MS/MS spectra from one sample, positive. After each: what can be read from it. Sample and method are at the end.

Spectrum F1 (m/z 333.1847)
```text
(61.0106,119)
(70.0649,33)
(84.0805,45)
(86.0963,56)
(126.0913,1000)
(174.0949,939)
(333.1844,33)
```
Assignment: Likely formula C15H28N2O4S ([M+H]+, ion C15H29N2O4S+). Class: Carboxylic acids and derivatives. RT 241 s.
Peak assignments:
- m/z 333.1844 C15H29N2O4S+ (precursor)
- m/z 174.0949 C8H16NOS+ loss of C7H13NO3
- m/z 126.0913 C7H12NO+
- m/z 86.0963 C5H12N+
- m/z 84.0805 C5H10N+
- m/z 61.0106 C2H5S+

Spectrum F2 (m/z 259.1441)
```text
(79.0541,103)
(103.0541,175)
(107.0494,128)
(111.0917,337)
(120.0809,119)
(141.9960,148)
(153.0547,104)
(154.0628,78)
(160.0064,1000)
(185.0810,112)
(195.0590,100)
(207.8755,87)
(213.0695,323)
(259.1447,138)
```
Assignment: By mass alone: 120.0809 C8H10N+, 111.0917 C6H11N2+, 107.0494 C7H7O+, 103.0541 C8H7+, 79.0541 C6H7+. RT 242 s.

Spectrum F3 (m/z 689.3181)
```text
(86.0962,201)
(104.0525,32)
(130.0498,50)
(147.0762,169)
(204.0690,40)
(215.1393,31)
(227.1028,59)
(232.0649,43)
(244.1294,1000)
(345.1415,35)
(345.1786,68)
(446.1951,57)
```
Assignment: By mass alone: 147.0762 C5H11N2O3+, 130.0498 C5H8NO3+, 86.0962 C5H12N+. RT 245 s.

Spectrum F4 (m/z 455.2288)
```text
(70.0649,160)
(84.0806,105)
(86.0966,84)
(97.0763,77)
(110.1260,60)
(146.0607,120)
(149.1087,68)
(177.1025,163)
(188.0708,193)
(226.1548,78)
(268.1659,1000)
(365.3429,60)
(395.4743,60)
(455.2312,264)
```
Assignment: Tentative composition C24H31N4O5+. RT 252 s.
Peak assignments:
- m/z 455.2312 C24H31N4O5+ (precursor)
- m/z 268.1659 C13H22N3O3+ loss of C11H9NO2
- m/z 226.1548 C11H20N3O2+
- m/z 188.0708 C11H10NO2+
- m/z 177.1025 C10H13N2O+
- m/z 146.0607 C9H8NO+
- m/z 97.0763 C5H9N2+
- m/z 86.0966 C5H12N+
- m/z 84.0806 C5H10N+
- m/z 70.0649 C4H8N+

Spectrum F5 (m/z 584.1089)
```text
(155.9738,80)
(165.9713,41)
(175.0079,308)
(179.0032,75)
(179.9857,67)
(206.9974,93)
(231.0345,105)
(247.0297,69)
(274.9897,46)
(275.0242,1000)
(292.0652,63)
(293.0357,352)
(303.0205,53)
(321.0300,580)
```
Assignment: Tentative formulas, best first: C28H21F3N3O6S+ (95% of fragment height). RT 254 s.

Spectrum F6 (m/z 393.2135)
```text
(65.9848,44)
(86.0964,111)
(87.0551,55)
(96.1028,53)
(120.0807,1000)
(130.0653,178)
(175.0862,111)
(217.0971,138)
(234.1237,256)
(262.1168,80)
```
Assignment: Tentatively Asn-Phe-Leu, CC(C)CC(NC(=O)C(Cc1ccccc1)NC(=O)C(N)CC(N)=O)C(=O)O or a related isomer (C19H28N4O5, [M+H]+). Class: Polypeptides. RT 257 s.
Ranked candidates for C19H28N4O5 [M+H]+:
- Asn-Phe-Leu, CC(C)CC(NC(=O)C(Cc1ccccc1)NC(=O)C(N)CC(N)=O)C(=O)O (32%)
- Asn-Phe-Ile, CCC(C)C(NC(=O)C(Cc1ccccc1)NC(=O)C(N)CC(N)=O)C(=O)O (9%)
- not listed (59%)
Peak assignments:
- m/z 234.1237 C12H16N3O2+ loss of C7H13NO3
- m/z 217.0971 C12H13N2O2+ loss of C7H16N2O3
- m/z 175.0862 C10H11N2O+
- m/z 130.0653 C9H8N+
- m/z 120.0807 C8H10N+
- m/z 87.0551 C3H7N2O+
- m/z 86.0964 C5H12N+

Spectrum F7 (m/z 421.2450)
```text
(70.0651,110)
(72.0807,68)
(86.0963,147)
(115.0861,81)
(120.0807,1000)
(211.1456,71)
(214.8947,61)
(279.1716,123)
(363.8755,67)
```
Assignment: Tentative composition C21H33N4O5+. RT 260 s.
Peak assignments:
- m/z 120.0807 C8H10N+
- m/z 115.0861 C5H11N2O+
- m/z 86.0963 C5H12N+
- m/z 72.0807 C4H10N+
- m/z 70.0651 C4H8N+

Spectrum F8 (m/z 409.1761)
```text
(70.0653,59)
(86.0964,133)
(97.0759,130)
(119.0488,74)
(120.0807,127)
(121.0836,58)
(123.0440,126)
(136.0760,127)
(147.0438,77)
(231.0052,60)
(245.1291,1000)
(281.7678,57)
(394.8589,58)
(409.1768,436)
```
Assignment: Tentative composition C23H25N2O5+. RT 263 s.
Peak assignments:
- m/z 409.1768 C23H25N2O5+ (precursor)
- m/z 245.1291 C14H17N2O2+ loss of C9H8O3
- m/z 147.0438 C9H7O2+
- m/z 136.0760 C8H10NO+
- m/z 123.0440 C7H7O2+
- m/z 120.0807 C8H10N+
- m/z 119.0488 C8H7O+
- m/z 97.0759 C5H9N2+
- m/z 86.0964 C5H12N+
- m/z 70.0653 C4H8N+

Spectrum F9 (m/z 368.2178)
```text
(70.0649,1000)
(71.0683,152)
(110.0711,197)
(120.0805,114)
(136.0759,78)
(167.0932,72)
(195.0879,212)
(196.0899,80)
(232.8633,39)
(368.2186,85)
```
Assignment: Tentative composition C18H30N3O5+. This ion alone may not settle the call. RT 266 s.
Peak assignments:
- m/z 368.2186 C18H30N3O5+ (precursor)
- m/z 195.0879 C10H13NO3+•
- m/z 136.0759 C8H10NO+
- m/z 120.0805 C8H10N+
- m/z 110.0711 C5H8N3+
- m/z 70.0649 C4H8N+

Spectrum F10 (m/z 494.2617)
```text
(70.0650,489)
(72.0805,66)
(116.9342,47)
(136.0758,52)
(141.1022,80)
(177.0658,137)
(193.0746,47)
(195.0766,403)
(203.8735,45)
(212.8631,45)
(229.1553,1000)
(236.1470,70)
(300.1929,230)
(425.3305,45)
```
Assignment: By mass alone: 141.1022 C7H13N2O+, 136.0758 C8H10NO+, 72.0805 C4H10N+, 70.0650 C4H8N+. RT 269 s.

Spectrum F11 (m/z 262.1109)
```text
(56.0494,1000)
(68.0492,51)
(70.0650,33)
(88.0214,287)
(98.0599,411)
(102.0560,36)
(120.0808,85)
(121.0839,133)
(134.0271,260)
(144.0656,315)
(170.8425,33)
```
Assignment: Likely formula C11H19NO4S ([M+H]+, ion C11H20NO4S+). Class: Carboxylic acids and derivatives. RT 272 s.
Ranked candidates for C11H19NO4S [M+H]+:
- 2-acetamido-4-(oxolan-2-ylmethylsulfanyl)butanoic acid, CC(=O)NC(CCSCC1CCCO1)C(=O)O (18%)
- not listed (82%)
Peak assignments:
- m/z 144.0656 C6H10NO3+ loss of C5H10OS
- m/z 134.0271 C4H8NO2S+ loss of C7H12O2
- m/z 120.0808 C8H10N+ loss of C3H10O4S
- m/z 98.0599 C5H8NO+ loss of C6H12O3S
- m/z 88.0214 C3H6NS+ loss of C8H14O4
- m/z 68.0492 C4H6N+ loss of C7H14O4S
- m/z 56.0494 C3H6N+

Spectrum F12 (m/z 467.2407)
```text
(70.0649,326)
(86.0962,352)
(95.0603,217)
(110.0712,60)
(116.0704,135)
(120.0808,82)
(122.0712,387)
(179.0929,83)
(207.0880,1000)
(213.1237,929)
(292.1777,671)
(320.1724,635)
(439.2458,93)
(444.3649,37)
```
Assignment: By mass alone: 122.0712 C6H8N3+, 120.0808 C8H10N+, 116.0704 C5H10NO2+, 110.0712 C5H8N3+, 95.0603 C5H7N2+, 86.0962 C5H12N+, 70.0649 C4H8N+. Tentative formulas, best first: C24H31N6O4+ (93% of fragment height). RT 277 s.

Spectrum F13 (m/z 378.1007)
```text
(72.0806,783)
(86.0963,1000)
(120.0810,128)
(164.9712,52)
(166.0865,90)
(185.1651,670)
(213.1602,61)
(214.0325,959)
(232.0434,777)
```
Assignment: Precursor loses C6H10O4 to 232.0434. By mass alone: 166.0865 C9H12NO2+, 120.0810 C8H10N+, 86.0963 C5H12N+, 72.0806 C4H10N+. RT 281 s.

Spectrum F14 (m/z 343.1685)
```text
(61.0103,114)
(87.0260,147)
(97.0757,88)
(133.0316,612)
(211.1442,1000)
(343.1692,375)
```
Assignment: Tentative formulas, best first: C16H27N2O4S+ (90% of fragment height). Top candidate: [M+H]+ of C16H26N2O4S. Under C16H27N2O4S+: fragment formulas: 211.1442 C11H19N2O2+, 133.0316 C5H9O2S+, 97.0757 C5H9N2+, 87.0260 C4H7S+, 61.0103 C2H5S+. RT 297 s.

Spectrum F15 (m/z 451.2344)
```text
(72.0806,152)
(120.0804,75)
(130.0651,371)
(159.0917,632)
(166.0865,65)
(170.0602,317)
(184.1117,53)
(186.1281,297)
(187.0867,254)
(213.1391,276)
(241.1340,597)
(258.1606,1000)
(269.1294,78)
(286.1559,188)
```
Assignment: Tentatively CC(C)C(NC(=O)C(N)Cc1c[nH]c2ccccc12)C(=O)NC(Cc1ccccc1)C(=O)O or a related isomer (C25H30N4O4, [M+H]+). Class: Polypeptides. RT 323 s.
Ranked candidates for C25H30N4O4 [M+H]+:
- CC(C)C(NC(=O)C(N)Cc1c[nH]c2ccccc12)C(=O)NC(Cc1ccccc1)C(=O)O (68%)
- not listed (32%)
Peak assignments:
- m/z 286.1559 C18H22O3+•
- m/z 258.1606 C15H20N3O+ loss of C10H11NO3
- m/z 241.1340 C15H17N2O+
- m/z 213.1391 C14H17N2+
- m/z 187.0867 C11H11N2O+
- m/z 186.1281 C13H16N+
- m/z 184.1117 C13H14N+
- m/z 170.0602 C11H8NO+
- m/z 166.0865 C9H12NO2+
- m/z 159.0917 C10H11N2+
- m/z 130.0651 C9H8N+
- m/z 120.0804 C8H10N+
- m/z 72.0806 C4H10N+

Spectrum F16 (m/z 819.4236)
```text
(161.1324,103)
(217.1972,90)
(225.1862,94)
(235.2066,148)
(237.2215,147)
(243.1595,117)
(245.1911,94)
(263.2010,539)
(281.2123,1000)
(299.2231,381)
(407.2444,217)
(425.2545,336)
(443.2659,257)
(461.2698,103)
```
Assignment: By mass alone: 161.1324 C12H17+. RT 333 s.

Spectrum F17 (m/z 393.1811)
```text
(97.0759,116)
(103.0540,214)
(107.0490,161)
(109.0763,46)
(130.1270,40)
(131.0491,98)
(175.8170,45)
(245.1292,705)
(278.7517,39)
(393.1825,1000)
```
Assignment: By mass alone: 109.0763 C6H9N2+, 107.0490 C7H7O+, 103.0540 C8H7+, 97.0759 C5H9N2+. RT 340 s.

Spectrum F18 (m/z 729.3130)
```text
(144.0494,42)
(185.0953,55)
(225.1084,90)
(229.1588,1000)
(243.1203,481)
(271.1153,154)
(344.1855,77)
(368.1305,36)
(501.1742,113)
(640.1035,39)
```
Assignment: Tentative formulas, best first: C39H45N4O10+ (89% of fragment height). RT 341 s.

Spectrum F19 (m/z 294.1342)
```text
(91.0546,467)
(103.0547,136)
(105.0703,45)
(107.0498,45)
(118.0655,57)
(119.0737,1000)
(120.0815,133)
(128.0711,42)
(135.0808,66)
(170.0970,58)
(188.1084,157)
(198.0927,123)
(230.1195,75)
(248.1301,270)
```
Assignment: Likely formula C15H19NO5 ([M+H]+, ion C15H20NO5+). RT 398 s.
Peak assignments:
- m/z 170.0970 C12H12N+ loss of C3H8O5
- m/z 135.0808 C9H11O+ loss of C6H9NO4
- m/z 128.0711 C6H10NO2+ loss of C9H10O3
- m/z 120.0815 C8H10N+ loss of C7H10O5
- m/z 119.0737 C8H9N+•
- m/z 118.0655 C8H8N+ loss of C7H12O5
- m/z 107.0498 C7H7O+ loss of C8H13NO4
- m/z 105.0703 C8H9+ loss of C7H11NO5
- m/z 103.0547 C8H7+ loss of C7H13NO5
- m/z 91.0546 C7H7+

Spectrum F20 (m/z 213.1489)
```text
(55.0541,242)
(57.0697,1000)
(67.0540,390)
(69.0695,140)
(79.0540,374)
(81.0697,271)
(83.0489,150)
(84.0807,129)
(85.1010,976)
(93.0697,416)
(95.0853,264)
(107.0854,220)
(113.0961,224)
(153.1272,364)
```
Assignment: Precursor loses C2H4O2 to 153.1272. By mass alone: 153.1272 C10H17O+, 113.0961 C7H13O+, 107.0854 C8H11+, 95.0853 C7H11+, 93.0697 C7H9+, 85.1010 C6H13+, 83.0489 C5H7O+, 81.0697 C6H9+, 79.0540 C6H7+, 69.0695 C5H9+, 67.0540 C5H7+, 57.0697 C4H9+, 55.0541 C4H7+. RT 434 s.

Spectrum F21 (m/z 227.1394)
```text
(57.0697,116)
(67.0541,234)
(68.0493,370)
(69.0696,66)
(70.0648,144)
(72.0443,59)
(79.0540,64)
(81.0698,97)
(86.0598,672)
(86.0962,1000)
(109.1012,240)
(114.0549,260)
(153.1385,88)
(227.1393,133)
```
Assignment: Tentatively cyclo(L-Leu-L-4-Hyp), CC(C)CC1NC(=O)C2CC(O)CN2C1=O or a related isomer (C11H18N2O3, [M+H]+). Class: Carboxylic acids and derivatives. RT 481 s.
Ranked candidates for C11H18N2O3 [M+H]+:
- cyclo(L-Leu-L-4-Hyp), CC(C)CC1NC(=O)C2CC(O)CN2C1=O (41%)
- CC(C)CC1NC(=O)C2C(O)CCN2C1=O (26%)
- CCC(C)C1NC(=O)C2C(O)CCN2C1=O (5%)
- CCC(C)C1NC(=O)C2CCC(O)N2C1=O (4%)
- CC(C)CC1N=C(O)C2CCC(O)N2C1=O (3%)
- not listed (21%)
Peak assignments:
- m/z 227.1393 C11H19N2O3+ (precursor)
- m/z 153.1385 C9H17N2+ loss of C2H2O3
- m/z 114.0549 C5H8NO2+ loss of C6H11NO
- m/z 109.1012 C8H13+ loss of C3H6N2O3
- m/z 86.0962 C5H12N+ loss of C6H7NO3
- m/z 86.0598 C4H8NO+ loss of C7H11NO2
- m/z 81.0698 C6H9+ loss of C5H10N2O3
- m/z 79.0540 C6H7+ loss of C5H12N2O3
- m/z 72.0443 C3H6NO+ loss of C8H13NO2
- m/z 70.0648 C4H8N+ loss of C7H11NO3
- m/z 69.0696 C5H9+ loss of C6H10N2O3
- m/z 68.0493 C4H6N+ loss of C7H13NO3
- m/z 67.0541 C5H7+ loss of C6H12N2O3
- m/z 57.0697 C4H9+ loss of C7H10N2O3

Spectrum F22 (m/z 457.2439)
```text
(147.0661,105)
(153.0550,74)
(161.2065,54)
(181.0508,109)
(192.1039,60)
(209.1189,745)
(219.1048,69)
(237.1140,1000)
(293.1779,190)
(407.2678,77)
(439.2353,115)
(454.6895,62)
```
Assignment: By mass alone: 153.0550 C8H9O3+, 147.0661 C7H7N4+. RT 526 s.

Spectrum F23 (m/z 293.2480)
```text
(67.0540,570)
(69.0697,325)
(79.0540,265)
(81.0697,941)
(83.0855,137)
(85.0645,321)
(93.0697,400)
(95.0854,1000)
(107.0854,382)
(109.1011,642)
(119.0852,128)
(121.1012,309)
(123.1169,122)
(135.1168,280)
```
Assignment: Tentatively the lipid FA 18:3 methyl ester (C19H32O2, [M+H]+). RT 543 s.
Peak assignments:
- m/z 135.1168 C10H15+ loss of C9H18O2
- m/z 123.1169 C9H15+ loss of C10H18O2
- m/z 121.1012 C9H13+ loss of C10H20O2
- m/z 119.0852 C9H11+ loss of C10H22O2
- m/z 109.1011 C8H13+ loss of C11H20O2
- m/z 107.0854 C8H11+ loss of C11H22O2
- m/z 95.0854 C7H11+ loss of C12H22O2
- m/z 93.0697 C7H9+
- m/z 85.0645 C5H9O+
- m/z 83.0855 C6H11+
- m/z 81.0697 C6H9+
- m/z 79.0540 C6H7+
- m/z 69.0697 C5H9+
- m/z 67.0540 C5H7+

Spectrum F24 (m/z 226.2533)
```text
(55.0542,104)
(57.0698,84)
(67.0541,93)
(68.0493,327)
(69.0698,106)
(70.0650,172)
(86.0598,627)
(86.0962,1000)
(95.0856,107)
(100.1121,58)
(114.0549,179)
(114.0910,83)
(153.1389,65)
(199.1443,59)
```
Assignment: Tentative composition C15H32N+. RT 548 s.
Peak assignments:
- m/z 100.1121 C6H14N+ loss of C9H18
- m/z 95.0856 C7H11+ loss of C8H21N
- m/z 86.0962 C5H12N+ loss of C10H20
- m/z 70.0650 C4H8N+ loss of C11H24
- m/z 69.0698 C5H9+ loss of C10H23N
- m/z 67.0541 C5H7+ loss of C10H25N
- m/z 57.0698 C4H9+ loss of C11H23N
- m/z 55.0542 C4H7+ loss of C11H25N

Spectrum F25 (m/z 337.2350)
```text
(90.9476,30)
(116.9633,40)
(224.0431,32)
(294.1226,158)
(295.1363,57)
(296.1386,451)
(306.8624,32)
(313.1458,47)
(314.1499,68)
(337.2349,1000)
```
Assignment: Tentative composition C18H34NaO4+. RT 556 s.

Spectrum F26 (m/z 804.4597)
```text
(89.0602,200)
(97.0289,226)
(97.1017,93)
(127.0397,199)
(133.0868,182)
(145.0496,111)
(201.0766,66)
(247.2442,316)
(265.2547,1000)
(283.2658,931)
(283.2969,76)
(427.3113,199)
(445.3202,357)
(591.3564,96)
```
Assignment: By mass alone: 145.0496 C6H9O4+, 97.1017 C7H13+, 97.0289 C5H5O2+, 89.0602 C4H9O2+. RT 557 s.

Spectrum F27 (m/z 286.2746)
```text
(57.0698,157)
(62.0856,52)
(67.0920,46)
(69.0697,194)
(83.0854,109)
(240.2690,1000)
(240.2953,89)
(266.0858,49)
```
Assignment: Likely formula C17H35NO2 ([M+H]+, ion C17H36NO2+). Class: Carboxylic acids and derivatives. RT 565 s.
Peak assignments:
- m/z 240.2690 C16H34N+ loss of CH2O2
- m/z 83.0854 C6H11+
- m/z 69.0697 C5H9+
- m/z 57.0698 C4H9+

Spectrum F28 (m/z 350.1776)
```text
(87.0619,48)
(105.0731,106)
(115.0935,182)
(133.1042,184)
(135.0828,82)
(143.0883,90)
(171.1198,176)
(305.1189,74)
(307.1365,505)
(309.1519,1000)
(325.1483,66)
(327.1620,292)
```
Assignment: Tentative formulas, best first: C19H28NO3S+ (61% of fragment height). RT 578 s.

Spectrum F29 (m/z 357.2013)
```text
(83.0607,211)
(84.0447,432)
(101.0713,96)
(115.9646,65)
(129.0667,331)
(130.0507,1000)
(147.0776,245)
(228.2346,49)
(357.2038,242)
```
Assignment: By mass alone: 101.0713 C4H9N2O+, 84.0447 C4H6NO+, 83.0607 C4H7N2+. RT 592 s.

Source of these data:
Species: Amycolatopsis japonicum
Acquired on: Orbitrap ID-X
Preparation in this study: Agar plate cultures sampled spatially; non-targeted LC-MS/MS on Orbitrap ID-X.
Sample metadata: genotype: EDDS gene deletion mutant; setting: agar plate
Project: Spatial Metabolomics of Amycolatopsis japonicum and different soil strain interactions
